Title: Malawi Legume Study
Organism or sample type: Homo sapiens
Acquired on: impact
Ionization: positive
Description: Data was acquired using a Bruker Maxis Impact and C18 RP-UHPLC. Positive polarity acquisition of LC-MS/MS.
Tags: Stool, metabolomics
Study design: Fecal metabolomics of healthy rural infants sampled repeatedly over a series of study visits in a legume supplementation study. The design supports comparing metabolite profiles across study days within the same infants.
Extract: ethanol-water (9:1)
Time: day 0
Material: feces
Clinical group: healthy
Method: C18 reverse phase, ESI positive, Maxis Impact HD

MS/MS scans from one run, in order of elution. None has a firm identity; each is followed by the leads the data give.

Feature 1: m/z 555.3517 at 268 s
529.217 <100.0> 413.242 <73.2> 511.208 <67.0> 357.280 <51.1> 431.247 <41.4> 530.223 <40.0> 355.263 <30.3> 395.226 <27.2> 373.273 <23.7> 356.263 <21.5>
Tentative composition C30H51O9+. This scan alone may not settle the call. Some main peaks are unassigned, so the spectrum may be mixed.

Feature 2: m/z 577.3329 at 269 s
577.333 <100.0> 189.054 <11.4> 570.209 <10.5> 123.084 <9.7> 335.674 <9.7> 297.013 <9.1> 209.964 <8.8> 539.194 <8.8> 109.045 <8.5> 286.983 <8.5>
Tentative composition C30H50NaO9+. This ion alone may not settle the call.

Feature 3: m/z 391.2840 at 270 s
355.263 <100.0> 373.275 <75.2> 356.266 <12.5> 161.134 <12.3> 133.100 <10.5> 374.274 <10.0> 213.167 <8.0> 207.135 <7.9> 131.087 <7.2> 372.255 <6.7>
Losses from the precursor: 2 H2O to 355.263. [M+H-H2O]+ of C24H40O5; a weak lead is cholic acid, CC(CCC(=O)O)C1CCC2C3C(O)CC4CC(O)CCC4(C)C3CC(O)C12C or something close to it. Likely class: Steroids and steroid derivatives. (p = 0.57).
Structure candidates, most likely first: 3beta-Hydroxy-11-oxo-5beta-cholan-24-oic Acid, CC(CCC(=O)O)C1CCC2C3CCC4CC(O)CCC4(C)C3C(=O)CC12C as [M+H]+ (0.06); cholic acid, CC(CCC(=O)O)C1CCC2C3C(O)CC4CC(O)CCC4(C)C3CC(O)C12C as [M+H-H2O]+ (0.04); 3a,7k-chenodeoxy-cholic-acid, CC(CCC(=O)O)C1CCC2C3C(=O)CC4CC(O)CCC4(C)C3CCC12C as [M+H]+ (0.04); something else (0.86)

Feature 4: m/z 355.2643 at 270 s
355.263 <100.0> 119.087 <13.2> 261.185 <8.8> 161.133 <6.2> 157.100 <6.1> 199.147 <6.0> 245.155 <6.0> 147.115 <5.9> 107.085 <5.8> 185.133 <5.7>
The ion is C24H35O2+. Possibly formed in the source. (p = 0.99)

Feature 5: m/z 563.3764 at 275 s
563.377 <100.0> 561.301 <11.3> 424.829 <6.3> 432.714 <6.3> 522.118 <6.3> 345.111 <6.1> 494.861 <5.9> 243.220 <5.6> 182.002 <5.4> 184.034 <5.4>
Tentative composition C27H56NaO10+. This ion alone may not settle the call.

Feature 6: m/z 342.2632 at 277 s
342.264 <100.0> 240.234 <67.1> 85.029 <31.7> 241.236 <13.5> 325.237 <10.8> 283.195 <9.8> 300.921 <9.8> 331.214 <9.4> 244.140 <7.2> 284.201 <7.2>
Losses from the precursor: NH3 to 325.237. Tentative composition C19H36NO4+.

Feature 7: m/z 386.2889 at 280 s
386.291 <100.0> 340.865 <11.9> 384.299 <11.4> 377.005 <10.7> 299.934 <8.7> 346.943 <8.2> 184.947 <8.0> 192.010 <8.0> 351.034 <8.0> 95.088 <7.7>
Tentative composition C21H40NO5+. This scan alone may not settle the call.

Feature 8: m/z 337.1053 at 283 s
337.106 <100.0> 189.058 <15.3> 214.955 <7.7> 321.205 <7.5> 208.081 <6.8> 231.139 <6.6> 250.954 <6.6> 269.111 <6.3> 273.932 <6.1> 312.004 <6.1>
Tentative composition C18H18NaO5+. This ion alone may not settle the call.

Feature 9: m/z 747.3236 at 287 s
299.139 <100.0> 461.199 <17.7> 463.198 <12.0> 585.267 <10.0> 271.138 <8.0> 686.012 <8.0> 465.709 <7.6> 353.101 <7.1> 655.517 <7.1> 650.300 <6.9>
Tentative composition C39H47N4O11+. (p = 0.56).
Structure candidates for C39H46N4O11 [M+H]+, most likely first: C=CC1=C(C)C(=Cc2[nH]c(Cc3[nH]c(C=C4NC(=O)C(C)=C4C=C)c(C)c3CCC(=O)OCC3OC(O)C(O)C(O)C3O)c(CCC(=O)O)c2C)NC1=O (0.34); something else (0.66)

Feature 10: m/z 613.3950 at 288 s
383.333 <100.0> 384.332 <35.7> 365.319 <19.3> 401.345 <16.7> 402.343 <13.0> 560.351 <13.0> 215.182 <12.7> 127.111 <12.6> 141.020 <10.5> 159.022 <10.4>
The ion is C33H57O10+. This scan alone may not settle the call.

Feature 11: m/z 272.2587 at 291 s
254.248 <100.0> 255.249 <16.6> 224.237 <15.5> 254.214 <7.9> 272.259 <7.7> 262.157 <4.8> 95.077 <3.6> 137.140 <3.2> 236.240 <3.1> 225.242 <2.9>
Losses from the precursor: H2O to 254.248. C16H34NO2+; most likely C16H33NO2 as [M+H]+. No structure assigned. This scan alone may not settle the call. (p = 0.72)

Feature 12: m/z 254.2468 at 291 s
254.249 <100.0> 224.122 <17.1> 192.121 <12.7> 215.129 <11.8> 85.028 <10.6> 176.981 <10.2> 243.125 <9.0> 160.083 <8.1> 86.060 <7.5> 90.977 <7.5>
Tentative composition C16H32NO+. This scan alone may not settle the call.

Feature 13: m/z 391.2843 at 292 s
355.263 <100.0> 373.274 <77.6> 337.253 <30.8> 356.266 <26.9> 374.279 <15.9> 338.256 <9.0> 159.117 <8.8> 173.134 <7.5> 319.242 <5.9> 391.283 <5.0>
Losses from the precursor: H2O to 373.274, 2 H2O to 355.263, 3 H2O to 337.253. Main product ions: 373.274 C24H37O3+, 355.263 C24H35O2+. [M+H-H2O]+ of C24H40O5; a weak lead is cholic acid, CC(CCC(=O)O)C1CCC2C3C(O)CC4CC(O)CCC4(C)C3CC(O)C12C or something close to it. Likely class: Steroids and steroid derivatives. (p = 0.57).
Structure candidates, most likely first: 3beta-Hydroxy-11-oxo-5beta-cholan-24-oic Acid, CC(CCC(=O)O)C1CCC2C3CCC4CC(O)CCC4(C)C3C(=O)CC12C as [M+H]+ (0.06); cholic acid, CC(CCC(=O)O)C1CCC2C3C(O)CC4CC(O)CCC4(C)C3CC(O)C12C as [M+H-H2O]+ (0.04); 3a,7k-chenodeoxy-cholic-acid, CC(CCC(=O)O)C1CCC2C3C(=O)CC4CC(O)CCC4(C)C3CCC12C as [M+H]+ (0.04); something else (0.86)

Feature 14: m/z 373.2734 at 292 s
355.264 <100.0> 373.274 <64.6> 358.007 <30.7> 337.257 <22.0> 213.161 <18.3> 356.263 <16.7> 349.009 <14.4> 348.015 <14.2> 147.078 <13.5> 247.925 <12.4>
The ion is C24H37O3+.

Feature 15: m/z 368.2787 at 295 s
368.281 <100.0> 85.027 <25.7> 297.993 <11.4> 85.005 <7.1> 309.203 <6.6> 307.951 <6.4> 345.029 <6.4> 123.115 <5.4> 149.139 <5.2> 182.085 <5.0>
Losses from the precursor: C3H9N to 309.203. The ion is C21H38NO4+. This scan alone may not settle the call.

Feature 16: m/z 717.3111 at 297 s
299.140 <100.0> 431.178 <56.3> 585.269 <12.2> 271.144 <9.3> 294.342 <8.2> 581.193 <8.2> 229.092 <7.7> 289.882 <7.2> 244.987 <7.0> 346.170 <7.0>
Losses from the precursor: C5H8O4 to 585.269. Tentative composition C38H45N4O10+. This scan alone may not settle the call. (p = 0.73).
Structure candidates for C38H44N4O10 [M+H]+, most likely first: C=CC1=C(C)C(=Cc2[nH]c(Cc3[nH]c(C=C4NC(=O)C(C)=C4C=C)c(C)c3CCC(=O)O)c(CCC(=O)OC3OCC(O)C(O)C3O)c2C)NC1=O (0.25); C=CC1=C(C)C(=Cc2[nH]c(Cc3[nH]c(C=C4NC(=O)C(C)=C4C=C)c(C)c3CCC(=O)O)c(CCC(=O)OC3C(O)OCC(O)C3O)c2C)NC1=O (in silico) (0.03); something else (0.72)

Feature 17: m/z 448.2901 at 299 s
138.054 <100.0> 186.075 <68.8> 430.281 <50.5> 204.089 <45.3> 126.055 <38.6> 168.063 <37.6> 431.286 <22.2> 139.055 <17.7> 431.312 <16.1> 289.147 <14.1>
C22H42NO8+; most likely C22H41NO8 as [M+H]+. No structure assigned. Likely class: Organooxygen compounds. (p = 0.74).
Structure candidates for C22H41NO8 [M+H]+, most likely first: CCCCCCCCCCCC(O)CC(=O)OC1C(O)C(CO)OC(O)C1NC(C)=O (0.15); CC(=O)NC1C(O)OC(CO)C(O)C1OC(=O)CCCCCCCCCCCCCO (0.12); CCCCCCCCCCCC(O)CC(=O)OC1OC(CO)C(O)C(O)C1NC(C)=O (0.08); CCCCCCCCCCCC(O)CC(=O)NC1C(CC(=O)O)OC(CO)C(O)C1O (0.07); CCCCCCCCCCCC(O)CC(=O)OC1C(CC(=O)NO)COC(CO)C1O (0.07); something else (0.51)

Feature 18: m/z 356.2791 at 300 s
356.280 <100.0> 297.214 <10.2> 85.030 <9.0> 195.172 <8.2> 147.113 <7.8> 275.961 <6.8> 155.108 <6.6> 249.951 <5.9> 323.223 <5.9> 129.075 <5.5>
Tentative composition C20H38NO4+. This scan alone may not settle the call.

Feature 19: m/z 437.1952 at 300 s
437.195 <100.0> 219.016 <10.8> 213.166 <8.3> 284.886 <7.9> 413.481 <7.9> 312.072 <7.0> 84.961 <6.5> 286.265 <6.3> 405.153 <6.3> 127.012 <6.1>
Tentative composition C24H30NaO6+. This ion alone may not settle the call.

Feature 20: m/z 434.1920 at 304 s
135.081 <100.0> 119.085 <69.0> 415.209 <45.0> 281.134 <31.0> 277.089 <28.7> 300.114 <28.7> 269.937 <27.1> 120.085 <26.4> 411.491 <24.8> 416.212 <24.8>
Small ions: 135.081 C9H11O+, 119.085 C9H11+.

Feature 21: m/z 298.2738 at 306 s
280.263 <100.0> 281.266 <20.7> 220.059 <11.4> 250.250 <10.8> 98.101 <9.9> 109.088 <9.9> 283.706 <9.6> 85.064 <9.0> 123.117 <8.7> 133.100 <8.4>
Losses from the precursor: H2O to 280.263. Fragment formulas: 280.263 C18H34NO+, 133.100 C10H13+, 123.117 C9H15+, 85.064 C5H9O+. C18H36NO2+; most likely C18H35NO2 as [M+H]+. No structure assigned. (p = 0.87)

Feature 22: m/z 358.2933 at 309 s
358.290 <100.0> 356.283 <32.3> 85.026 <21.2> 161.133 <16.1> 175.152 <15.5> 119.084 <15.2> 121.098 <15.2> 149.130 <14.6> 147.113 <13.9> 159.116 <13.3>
Unassigned.

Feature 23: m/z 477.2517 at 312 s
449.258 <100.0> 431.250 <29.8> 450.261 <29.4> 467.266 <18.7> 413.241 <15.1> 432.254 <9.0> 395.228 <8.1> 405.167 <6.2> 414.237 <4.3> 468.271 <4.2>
Formula candidates: C25H38N2O5P+ 0.13.

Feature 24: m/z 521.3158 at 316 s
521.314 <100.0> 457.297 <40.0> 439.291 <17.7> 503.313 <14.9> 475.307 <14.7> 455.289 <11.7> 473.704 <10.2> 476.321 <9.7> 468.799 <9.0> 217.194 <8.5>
Losses from the precursor: CH2O2 to 475.307, CH2O2 + H2O to 457.297.

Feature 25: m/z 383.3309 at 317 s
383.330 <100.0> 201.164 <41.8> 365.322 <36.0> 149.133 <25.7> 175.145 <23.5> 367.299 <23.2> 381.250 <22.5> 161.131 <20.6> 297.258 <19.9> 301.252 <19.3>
Fragments: 367.299 C26H39O+, 365.322 C27H41+, 201.164 C15H21+. Tentative composition C27H43O+.

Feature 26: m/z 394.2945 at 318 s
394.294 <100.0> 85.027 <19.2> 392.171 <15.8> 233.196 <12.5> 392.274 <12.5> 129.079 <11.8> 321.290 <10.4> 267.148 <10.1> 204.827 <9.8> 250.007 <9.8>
Tentative composition C23H40NO4+. This scan alone may not settle the call.

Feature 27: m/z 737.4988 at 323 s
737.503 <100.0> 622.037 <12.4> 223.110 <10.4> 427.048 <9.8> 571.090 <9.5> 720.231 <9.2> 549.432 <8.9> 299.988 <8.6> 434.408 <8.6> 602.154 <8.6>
Tentative composition C36H74NaO13+. This ion alone may not settle the call.

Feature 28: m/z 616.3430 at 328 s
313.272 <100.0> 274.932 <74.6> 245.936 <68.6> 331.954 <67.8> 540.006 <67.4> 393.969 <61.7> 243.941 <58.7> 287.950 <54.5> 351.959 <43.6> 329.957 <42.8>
Tentative composition C27H55NO12P+. This scan alone may not settle the call. Some main peaks are unassigned, so the spectrum may be mixed.

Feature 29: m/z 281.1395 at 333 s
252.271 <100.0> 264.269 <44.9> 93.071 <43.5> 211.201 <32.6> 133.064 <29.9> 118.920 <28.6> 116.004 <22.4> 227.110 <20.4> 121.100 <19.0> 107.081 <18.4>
Tentative composition C15H21O5+. This scan alone may not settle the call. Some main peaks are unassigned, so the spectrum may be mixed.

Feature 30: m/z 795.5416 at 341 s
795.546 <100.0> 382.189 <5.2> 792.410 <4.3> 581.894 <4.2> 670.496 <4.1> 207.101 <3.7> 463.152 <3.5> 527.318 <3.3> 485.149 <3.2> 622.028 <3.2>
Tentative composition C39H80NaO14+. This ion alone may not settle the call.
